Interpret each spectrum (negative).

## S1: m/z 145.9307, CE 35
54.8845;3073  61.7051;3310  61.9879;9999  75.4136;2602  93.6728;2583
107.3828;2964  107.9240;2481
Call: Likely inorganic or metal-containing ion. This scan alone may not settle the call. It comes off at 801 s.

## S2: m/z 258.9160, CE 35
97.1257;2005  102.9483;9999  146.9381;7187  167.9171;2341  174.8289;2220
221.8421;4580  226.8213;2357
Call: Likely inorganic or metal-containing ion. The spectrum may be mixed. It comes off at 801 s.

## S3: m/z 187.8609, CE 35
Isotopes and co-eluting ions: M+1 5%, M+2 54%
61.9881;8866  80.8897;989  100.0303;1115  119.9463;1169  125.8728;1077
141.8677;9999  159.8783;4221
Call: Likely inorganic or metal-containing ion. It comes off at 800 s.

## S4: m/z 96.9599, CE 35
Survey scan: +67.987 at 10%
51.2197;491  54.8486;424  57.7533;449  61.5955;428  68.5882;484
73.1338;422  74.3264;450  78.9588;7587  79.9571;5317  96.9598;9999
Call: Likely inorganic or metal-containing ion. This scan alone may not settle the call. It comes off at 804 s.

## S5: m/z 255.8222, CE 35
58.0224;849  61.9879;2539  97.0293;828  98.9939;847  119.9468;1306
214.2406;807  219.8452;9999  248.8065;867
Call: Likely inorganic or metal-containing ion. This scan alone may not settle the call. It comes off at 806 s.

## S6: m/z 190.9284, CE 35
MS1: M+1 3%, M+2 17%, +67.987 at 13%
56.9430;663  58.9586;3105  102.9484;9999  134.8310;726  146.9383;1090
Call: Likely inorganic or metal-containing ion. It comes off at 800 s.

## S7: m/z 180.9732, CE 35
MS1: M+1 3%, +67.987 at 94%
80.0383;1012  92.9196;1926  92.9936;5634  112.9854;9999[C2F3O2- loss of CHNaO2]  116.0026;1235
136.9830;5195[C2HF3NaO2- loss of CO2]
Call: Likely Trifluoroacetic acid, O=C(O)C(F)(F)F (C2HF3O2, [M-H+HCOONa]-). This ion alone may not settle the call. It comes off at 807 s.

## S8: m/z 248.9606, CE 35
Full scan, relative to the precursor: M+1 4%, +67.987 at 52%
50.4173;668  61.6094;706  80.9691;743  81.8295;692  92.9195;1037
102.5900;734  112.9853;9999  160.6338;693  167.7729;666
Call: Likely inorganic or metal-containing ion. This scan alone may not settle the call. It comes off at 804 s.

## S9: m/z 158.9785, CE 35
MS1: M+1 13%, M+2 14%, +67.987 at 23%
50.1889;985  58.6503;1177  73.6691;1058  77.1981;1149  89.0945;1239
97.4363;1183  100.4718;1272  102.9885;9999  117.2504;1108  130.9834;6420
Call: Reads as magnesium adduct ion (MgC3H3O6-). This scan alone may not settle the call. It comes off at 801 s.

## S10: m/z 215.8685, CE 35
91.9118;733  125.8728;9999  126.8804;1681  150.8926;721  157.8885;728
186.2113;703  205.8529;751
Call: Likely inorganic or metal-containing ion. It comes off at 806 s.

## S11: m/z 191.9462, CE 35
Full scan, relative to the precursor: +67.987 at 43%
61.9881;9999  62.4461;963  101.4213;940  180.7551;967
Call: Likely inorganic or metal-containing ion. This scan alone may not settle the call. It comes off at 803 s.

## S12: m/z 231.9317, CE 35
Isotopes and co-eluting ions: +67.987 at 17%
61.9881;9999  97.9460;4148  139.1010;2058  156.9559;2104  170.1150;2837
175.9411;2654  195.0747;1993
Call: Likely inorganic or metal-containing ion. This scan alone may not settle the call. It comes off at 806 s.

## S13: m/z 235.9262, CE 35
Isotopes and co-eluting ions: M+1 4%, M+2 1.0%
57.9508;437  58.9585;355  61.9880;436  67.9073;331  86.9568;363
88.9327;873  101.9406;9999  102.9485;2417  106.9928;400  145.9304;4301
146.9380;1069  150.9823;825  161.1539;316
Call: Likely inorganic or metal-containing ion. It comes off at 807 s.

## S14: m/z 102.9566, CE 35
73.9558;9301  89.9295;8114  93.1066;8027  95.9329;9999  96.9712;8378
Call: Likely inorganic or metal-containing ion. It comes off at 808 s.

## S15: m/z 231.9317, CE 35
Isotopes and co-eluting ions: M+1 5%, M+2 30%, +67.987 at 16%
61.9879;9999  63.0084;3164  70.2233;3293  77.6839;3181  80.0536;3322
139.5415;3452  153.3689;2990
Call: Likely inorganic or metal-containing ion. This scan alone may not settle the call. It comes off at 801 s.

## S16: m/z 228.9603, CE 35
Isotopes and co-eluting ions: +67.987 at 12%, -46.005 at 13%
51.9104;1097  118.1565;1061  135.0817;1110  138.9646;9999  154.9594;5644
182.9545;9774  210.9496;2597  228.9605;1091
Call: Likely inorganic or metal-containing ion. It comes off at 802 s.

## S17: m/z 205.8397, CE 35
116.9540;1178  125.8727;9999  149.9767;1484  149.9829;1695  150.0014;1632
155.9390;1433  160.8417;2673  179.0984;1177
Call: Likely inorganic or metal-containing ion. It comes off at 807 s.

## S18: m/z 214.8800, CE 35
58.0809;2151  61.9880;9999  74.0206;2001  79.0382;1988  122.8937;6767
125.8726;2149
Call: Likely inorganic or metal-containing ion. This scan alone may not settle the call. It comes off at 801 s.

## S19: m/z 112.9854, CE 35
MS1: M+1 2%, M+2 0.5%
50.1282;203  56.0910;217  58.7548;174  63.8346;205  68.9955;9999[CF3- loss of CO2]
69.1054;220  72.1233;200  84.9901;337  89.1326;227  89.6778;217
98.7323;200
Call: Likely Trifluoroacetic acid, O=C(O)C(F)(F)F (C2HF3O2, [M-H]-). Likely class: Carboxylic acids and derivatives. It comes off at 805 s.
Possible structures for C2HF3O2 [M-H]- (probability): 0.81 Trifluoroacetic acid, O=C(O)C(F)(F)F; 0.19 other

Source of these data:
Sample origin: Vibrio cholerae
Acquired on: Thermo Fusion Orbitrap
Study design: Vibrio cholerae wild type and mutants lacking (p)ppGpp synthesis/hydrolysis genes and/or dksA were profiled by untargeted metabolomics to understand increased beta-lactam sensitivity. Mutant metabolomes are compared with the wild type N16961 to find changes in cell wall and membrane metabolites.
Method: rp neg
Material: bacterial cells
Strain: N16961 background
This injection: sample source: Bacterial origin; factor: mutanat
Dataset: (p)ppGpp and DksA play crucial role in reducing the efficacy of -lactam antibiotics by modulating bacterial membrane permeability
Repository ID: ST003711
